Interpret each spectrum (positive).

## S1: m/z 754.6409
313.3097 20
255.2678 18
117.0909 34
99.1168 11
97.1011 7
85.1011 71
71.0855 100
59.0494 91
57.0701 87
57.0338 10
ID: Likely formula C41H84O10 ([M+NH4]+, ion C41H88NO10+). It comes off at 10.5 min.
Candidates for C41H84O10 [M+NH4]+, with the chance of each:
CCCCCCCCCCCCCCOCC(C)OCC(C)OCC(C)OCC(C)OCC(C)OCC(C)OCC(C)OCC(C)OCC(C)O (in silico): 0.15
none of these: 0.85
Assigned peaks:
313.3097 = C20H41O2+
255.2678 = C17H35O+
117.0909 = C6H13O2+
99.1168 = C7H15+
97.1011 = C7H13+
85.1011 = C6H13+
71.0855 = C5H11+
59.0494 = C3H7O+
57.0701 = C4H9+
57.0338 = C3H5O+

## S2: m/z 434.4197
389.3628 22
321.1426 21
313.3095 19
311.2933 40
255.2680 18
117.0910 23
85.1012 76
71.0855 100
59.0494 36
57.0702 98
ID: Ion formula probably C25H56NO4+. It comes off at 9.2 min.
Assigned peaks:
389.3628 = C23H49O4+ (loss of C2H7N)
117.0910 = C6H13O2+
85.1012 = C6H13+
71.0855 = C5H11+
59.0494 = C3H7O+
57.0702 = C4H9+

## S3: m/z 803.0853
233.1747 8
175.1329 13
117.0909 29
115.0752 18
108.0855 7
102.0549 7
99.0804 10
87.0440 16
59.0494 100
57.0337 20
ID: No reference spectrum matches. Formula: undetermined. By mass alone: 117.0909 C6H13O2+, 115.0752 C6H11O2+, 102.0549 C4H8NO2+, 99.0804 C6H11O+, 87.0440 C4H7O2+, 59.0494 C3H7O+, 57.0337 C3H5O+. It comes off at 9.3 min.

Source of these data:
Source given for the study: built environment
Acquired on: Q Exactive
Setting: teaching building
Surface location: floor_addIfOfficeOrLab
Method: C18 positive ESI Q Exactive Plus
Extract: 50% ethanol
Material: metal surface swab
Project: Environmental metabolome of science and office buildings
